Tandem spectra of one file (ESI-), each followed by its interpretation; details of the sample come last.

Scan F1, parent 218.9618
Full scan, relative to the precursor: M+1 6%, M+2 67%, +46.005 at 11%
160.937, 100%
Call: Best ion formula, uncertain: C8H5Cl2O3-. Much of the strong signal is not assigned to this ion. Retention time: 803 s. Collision energy 35.

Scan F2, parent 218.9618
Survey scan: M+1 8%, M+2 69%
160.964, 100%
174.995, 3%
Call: The ion is C8H5Cl2O3-. This scan alone may not settle the call. Much of the strong signal is not assigned to this ion. Retention time: 793 s. Collision energy 35.

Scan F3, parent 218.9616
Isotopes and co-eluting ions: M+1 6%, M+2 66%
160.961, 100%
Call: The ion is C8H5Cl2O3-. Much of the strong signal is not assigned to this ion. Retention time: 789 s. Collision energy 35.

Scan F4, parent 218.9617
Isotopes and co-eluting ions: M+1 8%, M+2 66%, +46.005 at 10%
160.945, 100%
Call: Best ion formula, uncertain: C8H5Cl2O3-. This scan alone may not settle the call. Much of the strong signal is not assigned to this ion. Retention time: 796 s. Collision energy 35.

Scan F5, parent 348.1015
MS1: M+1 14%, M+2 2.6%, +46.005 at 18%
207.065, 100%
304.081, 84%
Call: Likely Ampicillin, CC1(C)SC2C(NC(=O)C(N)c3ccccc3)C(=O)N2C1C(=O)O or a close isomer (C16H19N3O4S, [M-H]-). This scan alone may not settle the call. Retention time: 791 s. Collision energy 35.
Chance of each structure for C16H19N3O4S [M-H]-: 0.16 Ampicillin, CC1(C)SC2C(NC(=O)C(N)c3ccccc3)C(=O)N2C1C(=O)O; 0.03 Penicillin T, CC1(C)SC2C(NC(=O)Cc3ccc(N)cc3)C(=O)N2C1C(=O)O; 0.81 none of these

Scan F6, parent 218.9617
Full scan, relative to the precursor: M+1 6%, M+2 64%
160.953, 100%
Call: The ion is C8H5Cl2O3-. Much of the strong signal is not assigned to this ion. Retention time: 795 s. Collision energy 35.

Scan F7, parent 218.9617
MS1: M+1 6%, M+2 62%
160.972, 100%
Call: Best ion formula, uncertain: C8H5Cl2O3-. Much of the strong signal is not assigned to this ion. Retention time: 798 s. Collision energy 35.

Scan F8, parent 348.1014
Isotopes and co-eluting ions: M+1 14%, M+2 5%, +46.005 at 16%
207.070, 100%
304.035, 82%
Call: Best ion formula, uncertain: C16H18N3O4S-. This scan alone may not settle the call. Retention time: 798 s. Collision energy 35.

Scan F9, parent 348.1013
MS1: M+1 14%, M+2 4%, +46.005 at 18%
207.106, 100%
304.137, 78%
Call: Likely Ampicillin, CC1(C)SC2C(NC(=O)C(N)c3ccccc3)C(=O)N2C1C(=O)O or a close isomer (C16H19N3O4S, [M-H]-). This scan alone may not settle the call. Retention time: 789 s. Collision energy 35.
Chance of each structure for C16H19N3O4S [M-H]-: 0.16 Ampicillin, CC1(C)SC2C(NC(=O)C(N)c3ccccc3)C(=O)N2C1C(=O)O; 0.03 Penicillin T, CC1(C)SC2C(NC(=O)Cc3ccc(N)cc3)C(=O)N2C1C(=O)O; 0.81 none of these

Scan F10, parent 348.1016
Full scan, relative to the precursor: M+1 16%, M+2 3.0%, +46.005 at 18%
207.049, 100% <C11H11O2S->
304.026, 82%
Call: Likely Ampicillin, CC1(C)SC2C(NC(=O)C(N)c3ccccc3)C(=O)N2C1C(=O)O or a close isomer (C16H19N3O4S, [M-H]-). This scan alone may not settle the call. Retention time: 793 s. Collision energy 35.
Chance of each structure for C16H19N3O4S [M-H]-: 0.16 Ampicillin, CC1(C)SC2C(NC(=O)C(N)c3ccccc3)C(=O)N2C1C(=O)O; 0.03 Penicillin T, CC1(C)SC2C(NC(=O)Cc3ccc(N)cc3)C(=O)N2C1C(=O)O; 0.81 none of these

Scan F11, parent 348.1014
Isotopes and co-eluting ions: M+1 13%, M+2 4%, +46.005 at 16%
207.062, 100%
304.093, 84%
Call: Best ion formula, uncertain: C16H18N3O4S-. This scan alone may not settle the call. Much of the strong signal is not assigned to this ion. Retention time: 794 s. Collision energy 35.

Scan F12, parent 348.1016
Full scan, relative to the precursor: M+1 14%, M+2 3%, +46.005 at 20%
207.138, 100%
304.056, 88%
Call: Best ion formula, uncertain: C16H18N3O4S-. This scan alone may not settle the call. Retention time: 803 s. Collision energy 35.

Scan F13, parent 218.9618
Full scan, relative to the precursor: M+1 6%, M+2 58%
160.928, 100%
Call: The ion is C8H5Cl2O3-. This scan alone may not settle the call. Much of the strong signal is not assigned to this ion. Retention time: 791 s. Collision energy 35.

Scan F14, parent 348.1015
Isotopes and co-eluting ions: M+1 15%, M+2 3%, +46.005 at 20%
207.039, 100% <C9H7N2O4->
304.038, 82% <C13H10N3O4S- (loss of C3H8)>
Call: Likely Ampicillin, CC1(C)SC2C(NC(=O)C(N)c3ccccc3)C(=O)N2C1C(=O)O or a close isomer (C16H19N3O4S, [M-H]-). This scan alone may not settle the call. Retention time: 796 s. Collision energy 35.
Chance of each structure for C16H19N3O4S [M-H]-: 0.16 Ampicillin, CC1(C)SC2C(NC(=O)C(N)c3ccccc3)C(=O)N2C1C(=O)O; 0.03 Penicillin T, CC1(C)SC2C(NC(=O)Cc3ccc(N)cc3)C(=O)N2C1C(=O)O; 0.81 none of these

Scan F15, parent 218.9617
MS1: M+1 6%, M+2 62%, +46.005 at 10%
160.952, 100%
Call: The ion is C8H5Cl2O3-. This scan alone may not settle the call. Much of the strong signal is not assigned to this ion. Retention time: 801 s. Collision energy 35.

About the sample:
Listed for the study as a whole: Jatropha curcas, blank sample
MS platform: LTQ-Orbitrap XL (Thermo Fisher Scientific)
Sample metadata: isolate: KDRI2022_SE15_JC0003; tissue: fruit; dev stage: stage 3; organism: Jatropha curcas
Data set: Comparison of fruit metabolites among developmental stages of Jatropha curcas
